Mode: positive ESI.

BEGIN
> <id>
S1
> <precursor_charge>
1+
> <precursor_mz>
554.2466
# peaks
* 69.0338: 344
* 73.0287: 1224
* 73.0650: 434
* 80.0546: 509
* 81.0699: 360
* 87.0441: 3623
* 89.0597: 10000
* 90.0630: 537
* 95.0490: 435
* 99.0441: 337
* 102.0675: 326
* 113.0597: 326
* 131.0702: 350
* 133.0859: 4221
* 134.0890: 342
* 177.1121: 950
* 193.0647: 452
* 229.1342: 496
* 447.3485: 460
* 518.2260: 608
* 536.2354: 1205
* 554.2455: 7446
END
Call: Precursor loses H2O to 536.2354. Fragments with one fitting formula: 89.0597 C4H9O2+, 87.0441 C4H7O2+, 73.0287 C3H5O2+. Ranked ion formulas (unconfirmed): C23H40NO14+ 0.32. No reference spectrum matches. Eluted at 3.9 min.

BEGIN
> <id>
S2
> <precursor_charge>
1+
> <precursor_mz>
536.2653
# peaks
* 70.0654: 547 [C4H8N+]
* 73.0286: 379
* 87.0441: 804 [C4H7O2+]
* 89.0597: 2600
* 133.0858: 1071
* 145.9882: 297
* 148.0038: 2054
* 177.1120: 327
* 377.2446: 269
* 393.2430: 333
* 395.2564: 429 [C24H36NaO3+]
* 411.2506: 2428 [C24H36NaO4+]
* 412.2827: 221
* 413.2662: 10000 [C24H38NaO4+]
* 414.2694: 1105
* 420.2872: 718
* 438.2979: 7534 [C26H41NNaO3+ (H2O4S lost)]
* 439.3010: 786
* 456.3083: 3818 [C26H43NNaO4+ (SO3 lost)]
* 457.3117: 457
* 518.2564: 215
* 536.2655: 900 [precursor]
END
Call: Ion formula probably C26H43NNaO7S+. Likely class: Steroids and steroid derivatives. Confidence 0.60. Eluted at 4.0 min.

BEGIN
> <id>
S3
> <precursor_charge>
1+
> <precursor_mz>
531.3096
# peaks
* 87.0440: 2534 [C4H7O2+]
* 89.0597: 6733
* 126.0219: 2551 [C2H8NO3S+]
* 133.0858: 3120
* 159.1167: 1205 [C12H15+]
* 199.1478: 1586 [C15H19+]
* 208.0635: 1162 [C7H14NO4S+]
* 209.1324: 1909
* 213.1638: 1176 [C16H21+]
* 227.1431: 2333 [C16H19O+]
* 317.2259: 1829
* 319.2417: 2085
* 335.2364: 5913
* 337.2520: 5576
* 355.2629: 2084 [C24H35O2+]
* 380.2947: 10000
* 381.2980: 1255
* 398.3052: 3667
* 416.3159: 1360
* 434.3261: 2991 [C26H44NO4+ (H3NO3S lost)]
* 460.2513: 6636 [C26H38NO4S+ (H9NO3 lost)]
* 478.2619: 4446 [C26H40NO5S+ (2 H2O + NH3 lost)]
END
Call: Ion formula probably C26H47N2O7S+. This ion alone may not settle the call. Confidence 0.89. Eluted at 4.0 min.

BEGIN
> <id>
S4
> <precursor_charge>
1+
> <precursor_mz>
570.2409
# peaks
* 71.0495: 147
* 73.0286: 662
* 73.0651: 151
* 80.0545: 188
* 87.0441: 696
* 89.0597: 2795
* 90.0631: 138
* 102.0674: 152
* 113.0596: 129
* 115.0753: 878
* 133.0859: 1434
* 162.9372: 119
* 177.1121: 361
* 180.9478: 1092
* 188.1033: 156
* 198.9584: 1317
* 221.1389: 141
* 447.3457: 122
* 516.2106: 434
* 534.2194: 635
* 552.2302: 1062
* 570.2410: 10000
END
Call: Precursor loses H2O to 552.2302, 2 H2O to 534.2194, 3 H2O to 516.2106. Fragments with one fitting formula: 89.0597 C4H9O2+, 87.0441 C4H7O2+, 73.0651 C4H9O+, 73.0286 C3H5O2+, 71.0495 C4H7O+. No formula scored well. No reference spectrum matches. Eluted at 4.0 min.

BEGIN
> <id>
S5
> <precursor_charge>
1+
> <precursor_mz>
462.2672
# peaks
* 95.0854: 1064 [C7H11+]
* 107.0854: 1223 [C8H11+]
* 119.0854: 1104 [C9H11+]
* 126.0219: 10000 [C2H8NO3S+]
* 133.1010: 986
* 145.1011: 1206 [C11H13+]
* 147.1167: 964 [C11H15+]
* 157.1011: 1179 [C12H13+]
* 159.1167: 1875 [C12H15+]
* 185.1323: 1354 [C14H17+]
* 199.1479: 2205 [C15H19+]
* 208.0637: 2654 [C7H14NO4S+]
* 209.1324: 3801 [C16H17+]
* 211.1480: 1241 [C16H19+]
* 213.1636: 2067 [C16H21+]
* 225.1637: 964 [C17H21+]
* 227.1432: 2927 [C16H19O+]
* 227.1785: 1511 [C17H23+]
* 241.1951: 1081 [C18H25+]
* 319.2415: 3950 [C24H31+]
* 337.2520: 6841 [C24H33O+]
* 462.2671: 6113 [precursor]
END
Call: Ion formula probably C26H40NO4S+. Confidence 0.64. Eluted at 4.0 min.

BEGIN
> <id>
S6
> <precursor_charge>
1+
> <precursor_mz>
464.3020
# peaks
* 76.0395: 5586 [C2H6NO2+]
* 81.0700: 2629 [C6H9+]
* 89.0597: 6943
* 93.0698: 2244 [C7H9+]
* 95.0855: 2280 [C7H11+]
* 97.0647: 3020 [C6H9O+]
* 109.0647: 2185 [C7H9O+]
* 121.0647: 4583 [C8H9O+]
* 126.0219: 6016
* 133.0859: 3376
* 158.0814: 2544 [C7H12NO3+]
* 159.1167: 2212 [C12H15+]
* 209.1327: 5420 [C16H17+]
* 210.1357: 3706
* 211.1488: 2369 [C16H19+]
* 227.1431: 2915 [C16H19O+]
* 317.2260: 4937 [C24H29+]
* 335.2363: 10000 [C24H31O+]
* 338.2553: 2842 [C16H36NO6+]
* 353.2467: 3274 [C24H33O2+]
* 410.2686: 5244 [C26H36NO3+ (3 H2O lost)]
* 428.2793: 4109 [C26H38NO4+ (2 H2O lost)]
END
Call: [M+H]+ of C26H41NO6; a weak lead is 7-oxo-glycodeoxycholate, CC(CCC(=O)NCC(=O)O)C1CCC2C3C(=O)CC4CC(O)CCC4(C)C3CC(O)C12C or something close to it. Likely class: Steroids and steroid derivatives. Confidence 0.50. Eluted at 4.1 min.
Structure candidates for C26H41NO6 [M+H]+, most likely first: 7-oxo-glycodeoxycholate, CC(CCC(=O)NCC(=O)O)C1CCC2C3C(=O)CC4CC(O)CCC4(C)C3CC(O)C12C (32%); other (68%)

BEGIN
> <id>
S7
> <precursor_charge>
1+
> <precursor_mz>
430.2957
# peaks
* 76.0395: 10000 [C2H6NO2+]
* 81.0700: 1998 [C6H9+]
* 89.0597: 2147
* 105.0697: 1852 [C8H9+]
* 107.0855: 1808 [C8H11+]
* 119.0855: 1748 [C9H11+]
* 121.1011: 1681
* 133.1012: 1788
* 145.1010: 1761 [C11H13+]
* 147.1166: 2267 [C11H15+]
* 157.1010: 1641 [C12H13+]
* 158.0812: 2908 [C7H12NO3+]
* 159.1168: 3889 [C12H15+]
* 161.1324: 2976 [C12H17+]
* 185.1324: 2357 [C14H17+]
* 199.1479: 4441 [C15H19+]
* 213.1635: 2512 [C16H21+]
* 319.2416: 4688 [C24H31+]
* 337.2521: 7095 [C24H33O+ (C2H7NO3 lost)]
* 355.2630: 1931 [C24H35O2+ (C2H5NO2 lost)]
* 412.2844: 5884 [C26H38NO3+ (H2O lost)]
* 430.2943: 3535 [precursor]
END
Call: Tentatively glycohyocholic acid, CC(CCC(=O)NCC(=O)O)C1CCC2C3C(O)C(O)C4CC(O)CCC4(C)C3CCC12C (C26H43NO6, [M+H-2H2O]+). Likely class: Steroids and steroid derivatives. Confidence 0.52. Eluted at 4.1 min.
Structure candidates for C26H43NO6 [M+H-2H2O]+, most likely first: glycohyocholic acid, CC(CCC(=O)NCC(=O)O)C1CCC2C3C(O)C(O)C4CC(O)CCC4(C)C3CCC12C (52%); other (48%)

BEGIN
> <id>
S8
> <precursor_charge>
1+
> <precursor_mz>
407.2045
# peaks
* 68.0235: 643
* 79.0545: 399 [C6H7+]
* 83.0103: 403 [C2H4NaO2+]
* 89.0597: 524 [C4H9O2+]
* 93.0697: 314 [C7H9+]
* 95.0492: 411 [C6H7O+]
* 98.0337: 392
* 105.0695: 403 [C8H9+]
* 107.0854: 874 [C8H11+]
* 131.0854: 1549 [C10H11+]
* 133.0856: 363
* 141.0522: 402 [C5H10NaO3+]
* 149.0960: 3423 [C10H13O+]
* 150.0996: 702
* 155.0677: 671 [C6H12NaO3+]
* 167.0680: 387 [C7H12NaO3+]
* 171.0627: 534 [C6H12NaO4+]
* 198.0864: 370
* 227.0889: 771 [C9H16NaO5+]
* 269.1381: 469 [C14H21O5+]
* 351.1412: 1181 [C16H24NaO7+ (C4H8 lost)]
* 407.2037: 10000 [precursor]
END
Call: Likely formula C20H32O7 ([M+Na]+, ion C20H32NaO7+). Confidence 0.75. Eluted at 4.2 min.

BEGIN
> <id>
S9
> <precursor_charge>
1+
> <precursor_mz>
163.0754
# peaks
* 56.9652: 580
* 81.0699: 266
* 84.9596: 1309
* 91.0543: 270
* 93.0695: 261
* 99.0438: 272
* 100.0242: 1521
* 102.9701: 242
* 105.0334: 10000 [C7H5O+ (C3H6O lost)]
* 106.0367: 339
* 107.0854: 467 [C8H11+ (C2O2 lost)]
* 111.0201: 243
* 116.9660: 349
* 117.0546: 511
* 118.0350: 684
* 120.0252: 264
* 121.1010: 360
* 138.0340: 366
* 139.9823: 854
* 140.0299: 829
* 145.0650: 301
* 163.0753: 2964 [precursor]
END
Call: Ion formula C10H11O2+; adduct and structure open. Confidence 0.99. Eluted at 4.2 min.
Structure candidates, most likely first: CC(C)C(=O)c1ccc(O)c(O)c1 as [M+H-H2O]+ (30%); Allyl benzoate, C=CCOC(=O)c1ccccc1 as [M+H]+ (12%); Benzoylacetone, CC(=O)CC(=O)c1ccccc1 as [M+H]+ (6%); other (52%)

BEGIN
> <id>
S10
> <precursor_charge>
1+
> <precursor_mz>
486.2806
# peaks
* 58.0417: 235
* 59.0496: 571 [C3H7O+]
* 71.0493: 210 [C4H7O+]
* 73.0286: 1808 [C3H5O2+]
* 80.0545: 720
* 81.0701: 364 [C6H9+]
* 87.0441: 983 [C4H7O2+]
* 89.0597: 4272
* 93.0698: 271 [C7H9+]
* 95.0855: 184 [C7H11+]
* 102.0674: 635
* 103.0388: 320 [C4H7O3+]
* 107.0854: 187 [C8H11+]
* 115.0755: 661 [C6H11O2+]
* 117.0912: 357 [C6H13O2+]
* 121.0645: 217 [C8H9O+]
* 124.0806: 286
* 133.0859: 2241
* 146.0939: 211 [C8H13NNa+]
* 177.1120: 861
* 447.3456: 373
* 486.2823: 10000 [precursor]
END
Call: Likely formula C26H41NO6 ([M+Na]+, ion C26H41NNaO6+). This ion alone may not settle the call. Confidence 0.76. Eluted at 4.2 min.

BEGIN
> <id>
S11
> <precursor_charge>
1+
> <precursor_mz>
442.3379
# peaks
* 57.0340: 790 [C3H5O+]
* 59.0496: 10000 [C3H7O+]
* 60.0529: 115
* 99.0804: 190
* 101.0961: 152
* 115.0753: 348
* 117.0910: 3733 [C6H13O2+]
* 175.1329: 1309 [C9H19O3+]
* 233.1747: 378
* 251.1851: 115
* 425.3112: 199
END
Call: Likely PPG (7), CC(O)COC(C)COC(C)COC(C)COC(C)COC(C)COC(C)CO (C21H44O8, [M+NH4]+). Likely class: Organooxygen compounds. Confidence 0.86. Eluted at 4.2 min.
Structure candidates for C21H44O8 [M+NH4]+, most likely first: PPG (7), CC(O)COC(C)COC(C)COC(C)COC(C)COC(C)COC(C)CO (86%); CC(O)COCC(C)OCC(C)OCC(C)OCC(C)OCC(C)OCC(C)O (3%); other (11%)

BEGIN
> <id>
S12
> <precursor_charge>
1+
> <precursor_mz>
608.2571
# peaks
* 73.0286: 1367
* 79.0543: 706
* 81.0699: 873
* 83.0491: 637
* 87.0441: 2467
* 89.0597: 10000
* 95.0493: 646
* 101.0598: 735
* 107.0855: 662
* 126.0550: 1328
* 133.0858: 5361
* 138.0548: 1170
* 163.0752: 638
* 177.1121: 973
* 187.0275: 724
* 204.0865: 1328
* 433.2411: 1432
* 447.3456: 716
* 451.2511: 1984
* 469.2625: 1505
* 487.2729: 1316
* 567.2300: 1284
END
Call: Fragments with one fitting formula: 107.0855 C8H11+, 101.0598 C5H9O2+, 95.0493 C6H7O+, 89.0597 C4H9O2+, 87.0441 C4H7O2+, 81.0699 C6H9+, 79.0543 C6H7+, 73.0286 C3H5O2+. No formula scored well. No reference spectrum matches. Eluted at 4.2 min.

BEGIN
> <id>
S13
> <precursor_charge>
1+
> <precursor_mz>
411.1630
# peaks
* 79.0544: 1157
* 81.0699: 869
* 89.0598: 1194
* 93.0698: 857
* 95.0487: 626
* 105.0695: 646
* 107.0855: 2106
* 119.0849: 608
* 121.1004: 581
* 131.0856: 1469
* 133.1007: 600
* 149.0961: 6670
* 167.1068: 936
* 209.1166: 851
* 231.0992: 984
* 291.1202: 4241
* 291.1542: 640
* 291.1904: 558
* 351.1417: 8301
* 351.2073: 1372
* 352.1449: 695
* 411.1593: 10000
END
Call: Precursor loses C2H4O2 to 351.1417, C6H12O6 to 231.0992. Fragments with one fitting formula: 131.0856 C10H11+, 119.0849 C9H11+, 107.0855 C8H11+, 105.0695 C8H9+, 93.0698 C7H9+, 89.0598 C4H9O2+, 81.0699 C6H9+, 79.0544 C6H7+. Ranked ion formulas (unconfirmed): C18H28NaO9+ 0.11. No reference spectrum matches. Eluted at 4.2 min.

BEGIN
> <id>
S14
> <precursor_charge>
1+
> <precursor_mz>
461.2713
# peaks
* 67.0546: 186
* 69.0702: 167
* 73.0287: 274 [C3H5O2+]
* 81.0700: 340 [C6H9+]
* 85.0285: 1151 [C4H5O2+]
* 87.0440: 183
* 89.0597: 983 [C4H9O2+]
* 91.0540: 159
* 93.0699: 207
* 95.0854: 404 [C7H11+]
* 109.1013: 182
* 113.0599: 309 [C6H9O2+]
* 119.0856: 203
* 121.0649: 184
* 121.1011: 179
* 130.0864: 288
* 133.0858: 493
* 163.0391: 175
* 281.1743: 244
* 389.2511: 6455
* 390.2542: 432
* 461.2717: 10000 [precursor]
END
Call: Likely formula C21H42O9 ([M+Na]+, ion C21H42NaO9+). A better scan would help confirm this. Confidence 0.85. Eluted at 4.3 min.
Structure candidates for C21H42O9 [M+Na]+, most likely first: CCCCCCOCCOCCOCCOCCOCCOCCOCCC(=O)O (31%); CC(O)COC(C)COC(C)COC(C)COC(C)COC(C)COCCC(=O)O (14%); other (55%)

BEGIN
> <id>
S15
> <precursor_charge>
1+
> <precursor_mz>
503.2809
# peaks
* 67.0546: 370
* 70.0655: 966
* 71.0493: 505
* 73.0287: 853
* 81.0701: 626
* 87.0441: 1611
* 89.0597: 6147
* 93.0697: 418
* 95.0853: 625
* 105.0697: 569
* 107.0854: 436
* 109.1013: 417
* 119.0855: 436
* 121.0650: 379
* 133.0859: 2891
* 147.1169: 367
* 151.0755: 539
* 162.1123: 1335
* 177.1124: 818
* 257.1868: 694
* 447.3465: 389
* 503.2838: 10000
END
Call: Fragments with one fitting formula: 147.1169 C11H15+, 121.0650 C8H9O+, 119.0855 C9H11+, 109.1013 C8H13+, 107.0854 C8H11+, 105.0697 C8H9+, 95.0853 C7H11+, 93.0697 C7H9+, 89.0597 C4H9O2+, 87.0441 C4H7O2+, 81.0701 C6H9+, 73.0287 C3H5O2+, 71.0493 C4H7O+, 70.0655 C4H8N+, 67.0546 C5H7+. No formula scored well. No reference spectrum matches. Eluted at 4.3 min.

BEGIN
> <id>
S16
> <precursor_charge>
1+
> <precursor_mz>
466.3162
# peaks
* 76.0395: 9502 [C2H6NO2+]
* 85.0648: 1268 [C5H9O+]
* 95.0854: 1274 [C7H11+]
* 107.0854: 2295 [C8H11+]
* 119.0855: 1501 [C9H11+]
* 121.1011: 1541
* 133.1010: 1300
* 145.1011: 1442 [C11H13+]
* 147.1166: 1448 [C11H15+]
* 158.0812: 3674 [C7H12NO3+]
* 159.1168: 2092 [C12H15+]
* 161.1324: 1650 [C12H17+]
* 173.1324: 1339 [C13H17+]
* 185.1323: 1230 [C14H17+]
* 199.1481: 1841 [C15H19+]
* 211.1485: 1152 [C16H19+]
* 213.1637: 3003 [C16H21+]
* 319.2417: 4153 [C24H31+]
* 337.2520: 9170 [C24H33O+]
* 355.2630: 3362 [C24H35O2+]
* 412.2845: 10000 [C26H38NO3+ (3 H2O lost)]
* 430.2951: 6611 [C26H40NO4+ (2 H2O lost)]
END
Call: Tentatively glycohyocholic acid, CC(CCC(=O)NCC(=O)O)C1CCC2C3C(O)C(O)C4CC(O)CCC4(C)C3CCC12C (C26H43NO6, [M+H]+). Likely class: Steroids and steroid derivatives. Confidence 0.67. Eluted at 4.3 min.
Structure candidates for C26H43NO6 [M+H]+, most likely first: glycohyocholic acid, CC(CCC(=O)NCC(=O)O)C1CCC2C3C(O)C(O)C4CC(O)CCC4(C)C3CCC12C (67%); other (33%)

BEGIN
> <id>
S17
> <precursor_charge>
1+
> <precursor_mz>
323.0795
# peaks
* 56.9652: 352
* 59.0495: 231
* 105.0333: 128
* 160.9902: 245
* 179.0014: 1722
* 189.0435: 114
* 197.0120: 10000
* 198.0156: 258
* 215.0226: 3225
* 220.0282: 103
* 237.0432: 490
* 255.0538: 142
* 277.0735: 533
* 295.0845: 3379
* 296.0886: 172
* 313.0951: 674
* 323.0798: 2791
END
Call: Likely metal adduct ion. Confidence 0.71. Eluted at 4.3 min.

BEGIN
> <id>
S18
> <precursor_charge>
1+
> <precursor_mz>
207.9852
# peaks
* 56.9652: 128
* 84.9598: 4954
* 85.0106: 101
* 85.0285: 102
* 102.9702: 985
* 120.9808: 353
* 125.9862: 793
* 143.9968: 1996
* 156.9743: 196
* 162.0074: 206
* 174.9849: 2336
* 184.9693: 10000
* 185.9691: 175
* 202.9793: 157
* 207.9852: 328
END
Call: Likely inorganic or metal-containing ion. Confidence 0.80. Eluted at 4.3 min.

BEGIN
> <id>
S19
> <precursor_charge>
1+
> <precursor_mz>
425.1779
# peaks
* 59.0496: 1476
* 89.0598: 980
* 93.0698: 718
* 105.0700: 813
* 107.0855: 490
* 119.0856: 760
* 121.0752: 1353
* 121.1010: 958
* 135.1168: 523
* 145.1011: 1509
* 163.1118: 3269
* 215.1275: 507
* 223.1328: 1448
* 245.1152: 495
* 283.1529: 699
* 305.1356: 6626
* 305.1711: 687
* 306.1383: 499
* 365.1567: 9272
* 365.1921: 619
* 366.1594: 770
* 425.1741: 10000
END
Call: Precursor loses C2H4O2 to 365.1567. Fragments with one fitting formula: 145.1011 C11H13+, 135.1168 C10H15+, 121.0752 C7H9N2+, 119.0856 C9H11+, 107.0855 C8H11+, 105.0700 C8H9+, 93.0698 C7H9+, 89.0598 C4H9O2+, 59.0496 C3H7O+. Ranked ion formulas (unconfirmed): C17H25N6O7+ 0.11. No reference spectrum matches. Eluted at 4.3 min.

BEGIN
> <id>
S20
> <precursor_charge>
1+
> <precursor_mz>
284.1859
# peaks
* 69.0701: 1133 [C5H9+]
* 81.0700: 2418 [C6H9+]
* 83.0492: 1671 [C5H7O+]
* 83.0856: 1229 [C6H11+]
* 89.0597: 10000
* 93.0700: 1552 [C7H9+]
* 95.0855: 2175 [C7H11+]
* 105.0696: 1497 [C8H9+]
* 107.0856: 1184 [C8H11+]
* 121.1007: 1302
* 123.0801: 1108 [C8H11O+]
* 133.0858: 4314
* 149.0234: 4719 [C8H5O3+]
* 163.1116: 1212 [C11H15O+]
* 193.0495: 3142
* 223.1310: 2489
* 230.0333: 1548
* 237.0750: 1616
* 239.0389: 1578
* 241.0017: 4785
* 259.0121: 4070
* 281.1014: 3276
END
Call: Ion formula probably C15H26NO4+. Confidence 0.82. Eluted at 4.3 min.

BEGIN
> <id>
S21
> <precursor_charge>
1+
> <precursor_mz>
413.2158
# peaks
* 76.0395: 10000
* 81.0700: 3613 [C6H9+]
* 93.0699: 2396 [C7H9+]
* 95.0856: 2988 [C7H11+]
* 107.0855: 3613 [C8H11+]
* 109.1012: 2452 [C8H13+]
* 121.1012: 3008
* 133.1012: 2935
* 135.1168: 2905 [C10H15+]
* 145.1013: 2092 [C11H13+]
* 147.1169: 3301 [C11H15+]
* 149.1327: 2615 [C11H17+]
* 158.0814: 4058
* 159.1169: 2822 [C12H15+]
* 161.1326: 3608 [C12H17+]
* 175.1483: 3206 [C13H19+]
* 201.1638: 5474 [C15H21+]
* 213.1640: 2039 [C16H21+]
* 215.1797: 3516 [C16H23+]
* 321.2577: 4441
* 339.2686: 5161
* 413.2193: 3188 [precursor]
END
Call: Ion formula probably C21H33O8+. The call may need more than this one scan. Confidence 0.60. Eluted at 4.3 min.

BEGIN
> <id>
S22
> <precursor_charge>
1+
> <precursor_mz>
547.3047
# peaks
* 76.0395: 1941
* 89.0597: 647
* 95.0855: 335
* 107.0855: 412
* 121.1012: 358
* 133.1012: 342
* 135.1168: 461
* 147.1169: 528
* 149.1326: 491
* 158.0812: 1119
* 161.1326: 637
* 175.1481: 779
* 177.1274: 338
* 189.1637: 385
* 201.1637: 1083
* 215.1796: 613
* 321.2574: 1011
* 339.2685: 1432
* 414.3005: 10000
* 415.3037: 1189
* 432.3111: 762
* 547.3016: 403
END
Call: Ion formula C26H47N2O8S+; adduct and structure open. Eluted at 4.3 min.

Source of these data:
Organism or sample type: Homo sapiens
Mass spectrometer: Q Exactive
Study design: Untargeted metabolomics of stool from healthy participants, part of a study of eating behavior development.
Extract: ethanol-water (9:1)
Method: C18 RP-UHPLC, Q Exactive, positive mode
Clinical group: healthy
Material: stool
Data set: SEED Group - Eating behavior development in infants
